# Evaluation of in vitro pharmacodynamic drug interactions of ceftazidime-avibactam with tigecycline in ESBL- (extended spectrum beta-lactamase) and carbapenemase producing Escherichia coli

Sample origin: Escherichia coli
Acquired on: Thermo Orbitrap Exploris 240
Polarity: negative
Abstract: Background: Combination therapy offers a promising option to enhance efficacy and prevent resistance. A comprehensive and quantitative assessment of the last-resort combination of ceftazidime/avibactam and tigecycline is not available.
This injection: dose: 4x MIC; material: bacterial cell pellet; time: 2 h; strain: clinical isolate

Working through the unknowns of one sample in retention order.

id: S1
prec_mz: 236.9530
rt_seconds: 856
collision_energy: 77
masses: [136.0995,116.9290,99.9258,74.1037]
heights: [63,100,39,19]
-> Likely inorganic or metal-containing ion. This scan alone may not settle the call.

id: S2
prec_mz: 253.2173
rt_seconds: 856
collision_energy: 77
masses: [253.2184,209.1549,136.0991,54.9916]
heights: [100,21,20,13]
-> C16H29O2-; most likely C16H30O2 as [M-H]-. No structure assigned.

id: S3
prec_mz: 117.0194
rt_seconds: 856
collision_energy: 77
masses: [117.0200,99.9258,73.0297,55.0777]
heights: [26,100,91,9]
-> The ion is C4H5O4-. The spectrum may be mixed.

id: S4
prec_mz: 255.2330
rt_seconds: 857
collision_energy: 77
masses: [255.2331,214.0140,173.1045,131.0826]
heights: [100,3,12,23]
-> The ion is C16H31O2-.

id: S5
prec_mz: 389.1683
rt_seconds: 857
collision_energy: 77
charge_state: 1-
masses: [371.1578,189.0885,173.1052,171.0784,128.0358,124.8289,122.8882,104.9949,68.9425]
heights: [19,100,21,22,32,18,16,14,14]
ann: ["C15H23N4O7- loss of H2O","C7H13N2O4-","C6H13N4O2-","C7H11N2O3-","C5H6NO3-",null,null,null,null]
-> Tentative composition C15H25N4O8-.
Chance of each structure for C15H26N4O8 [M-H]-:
27% alanyl-gamma-glutamyl-meso-diaminopimelic acid, CC(N)C(=O)NC(CCC(=O)NC(CCCC(N)C(=O)O)C(=O)O)C(=O)O
3% CC(NC(=O)CCC(N)C(=O)O)C(=O)NC(C)C(=O)NC(CCO)C(=O)O (in silico)
70% something else

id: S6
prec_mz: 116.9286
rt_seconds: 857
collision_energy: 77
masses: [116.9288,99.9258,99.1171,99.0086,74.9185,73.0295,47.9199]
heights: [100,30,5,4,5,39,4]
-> Unassigned. The spectrum may be mixed.

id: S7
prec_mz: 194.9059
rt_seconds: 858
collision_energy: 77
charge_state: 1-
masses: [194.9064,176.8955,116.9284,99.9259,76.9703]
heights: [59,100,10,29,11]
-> Likely inorganic or metal-containing ion.

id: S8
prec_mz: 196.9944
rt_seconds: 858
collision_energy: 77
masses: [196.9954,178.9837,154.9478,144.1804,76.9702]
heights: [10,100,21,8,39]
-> Likely inorganic or metal-containing ion. This scan alone may not settle the call.

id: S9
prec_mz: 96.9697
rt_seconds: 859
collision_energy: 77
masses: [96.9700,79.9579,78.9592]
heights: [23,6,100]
ann: ["precursor",null,"CClO2- loss of H2O"]
-> Tentative composition CH2ClO3-. This scan alone may not settle the call.
Chance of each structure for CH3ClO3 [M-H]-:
22% chloromethanetriol, OC(O)(O)Cl
78% something else

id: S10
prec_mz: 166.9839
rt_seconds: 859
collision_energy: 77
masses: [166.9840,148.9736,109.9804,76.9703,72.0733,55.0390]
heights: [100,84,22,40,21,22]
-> Likely inorganic or metal-containing ion.

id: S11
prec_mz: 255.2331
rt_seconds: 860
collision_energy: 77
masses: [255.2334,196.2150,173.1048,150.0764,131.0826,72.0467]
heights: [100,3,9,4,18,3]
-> The ion is C16H31O2-.

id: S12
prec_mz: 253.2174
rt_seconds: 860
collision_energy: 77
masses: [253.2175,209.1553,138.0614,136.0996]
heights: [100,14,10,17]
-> C16H29O2-; most likely C16H30O2 as [M-H]-. No structure assigned.

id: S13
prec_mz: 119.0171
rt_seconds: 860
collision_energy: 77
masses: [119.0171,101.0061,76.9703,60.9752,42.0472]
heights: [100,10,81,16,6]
ann: ["precursor","C4H5OS- loss of H2O","CHO2S- loss of C3H6","CHOS- loss of C3H6O",null]
-> Tentative composition C4H7O2S-. Likely class: Sulfonyls.

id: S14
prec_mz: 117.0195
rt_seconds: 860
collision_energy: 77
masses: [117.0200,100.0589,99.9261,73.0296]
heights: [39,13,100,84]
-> The ion is C4H5O4-. The spectrum may be mixed.

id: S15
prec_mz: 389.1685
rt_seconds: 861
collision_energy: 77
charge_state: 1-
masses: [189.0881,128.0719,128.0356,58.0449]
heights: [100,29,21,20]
ann: ["C7H13N2O4-","C6H10NO2-","C5H6NO3-",null]
-> C15H25N4O8-; most likely C15H26N4O8 as [M-H]-. No structure assigned.
Chance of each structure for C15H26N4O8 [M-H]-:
49% alanyl-gamma-glutamyl-meso-diaminopimelic acid, CC(N)C(=O)NC(CCC(=O)NC(CCCC(N)C(=O)O)C(=O)O)C(=O)O
7% CC(N)C(=O)NC(CCC(=O)O)C(=O)NC(CCCC(N)C(=O)O)C(=O)O
44% something else

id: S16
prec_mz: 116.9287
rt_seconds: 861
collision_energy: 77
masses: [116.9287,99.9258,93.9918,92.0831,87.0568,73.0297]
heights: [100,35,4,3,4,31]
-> Likely inorganic or metal-containing ion. This scan alone may not settle the call.

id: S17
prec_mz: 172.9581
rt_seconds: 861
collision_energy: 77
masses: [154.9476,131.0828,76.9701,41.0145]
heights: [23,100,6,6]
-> No confident match or formula. The spectrum may be mixed.

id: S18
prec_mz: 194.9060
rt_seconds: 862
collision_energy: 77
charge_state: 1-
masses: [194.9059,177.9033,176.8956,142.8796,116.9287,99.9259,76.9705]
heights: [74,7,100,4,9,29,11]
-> Likely inorganic or metal-containing ion.

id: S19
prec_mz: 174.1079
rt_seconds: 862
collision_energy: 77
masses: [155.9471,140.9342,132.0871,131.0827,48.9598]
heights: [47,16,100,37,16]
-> The ion is C6H13N4O2-. What was isolated is the M+1 isotope of that ion.

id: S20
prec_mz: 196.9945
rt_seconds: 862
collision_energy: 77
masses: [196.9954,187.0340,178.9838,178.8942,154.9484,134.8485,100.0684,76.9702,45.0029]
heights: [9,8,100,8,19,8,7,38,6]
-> Likely inorganic or metal-containing ion.

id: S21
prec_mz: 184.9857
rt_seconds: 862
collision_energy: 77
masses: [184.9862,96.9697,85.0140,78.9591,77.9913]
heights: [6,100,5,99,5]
ann: ["precursor","H2O4P- loss of C3H4O3",null,"O3P-",null]
-> Tentatively 3-phosphoglyceric acid, O=C(O)C(O)COP(=O)(O)O or a related isomer (C3H7O7P, [M-H]-).
Chance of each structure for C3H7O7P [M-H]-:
41% 3-phosphoglyceric acid, O=C(O)C(O)COP(=O)(O)O
24% 2-phosphoglyceric acid, O=C(O)C(CO)OP(=O)(O)O
35% something else

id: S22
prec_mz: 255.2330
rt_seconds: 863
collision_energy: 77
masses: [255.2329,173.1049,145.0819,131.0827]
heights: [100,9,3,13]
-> Tentative composition C16H31O2-.

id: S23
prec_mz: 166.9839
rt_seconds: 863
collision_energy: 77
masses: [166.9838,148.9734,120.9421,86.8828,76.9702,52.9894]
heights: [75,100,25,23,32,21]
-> Likely inorganic or metal-containing ion.

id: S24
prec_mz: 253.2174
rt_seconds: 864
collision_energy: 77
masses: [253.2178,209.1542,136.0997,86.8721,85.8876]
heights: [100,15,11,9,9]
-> C16H29O2-; most likely C16H30O2 as [M-H]-. No structure assigned.

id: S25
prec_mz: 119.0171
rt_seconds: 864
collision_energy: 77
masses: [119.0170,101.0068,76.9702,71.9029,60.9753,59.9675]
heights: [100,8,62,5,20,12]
ann: ["precursor","C4H5OS- loss of H2O","CHO2S- loss of C3H6",null,"CHOS- loss of C3H6O",null]
-> Tentative composition C4H7O2S-.

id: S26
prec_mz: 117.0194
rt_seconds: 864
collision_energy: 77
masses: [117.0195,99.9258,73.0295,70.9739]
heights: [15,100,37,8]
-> The ion is C4H5O4-. The spectrum may be mixed.

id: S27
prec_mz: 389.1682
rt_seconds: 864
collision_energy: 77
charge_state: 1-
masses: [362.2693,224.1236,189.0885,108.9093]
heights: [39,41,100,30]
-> Tentative composition C15H25N4O8-. This scan alone may not settle the call.

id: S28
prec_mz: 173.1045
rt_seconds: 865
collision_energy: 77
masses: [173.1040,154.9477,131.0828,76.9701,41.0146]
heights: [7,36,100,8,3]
ann: ["precursor",null,"C5H11N2O2- loss of CH2N2",null,null]
-> Likely Arginine, NC(N)=NCCCC(N)C(=O)O (C6H14N4O2, [M-H]-).
Chance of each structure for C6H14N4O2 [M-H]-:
89% Arginine, NC(N)=NCCCC(N)C(=O)O
11% something else

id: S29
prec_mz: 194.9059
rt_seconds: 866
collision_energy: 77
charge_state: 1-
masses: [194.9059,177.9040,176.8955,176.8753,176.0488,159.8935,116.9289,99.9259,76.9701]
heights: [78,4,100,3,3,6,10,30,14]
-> Likely inorganic or metal-containing ion.
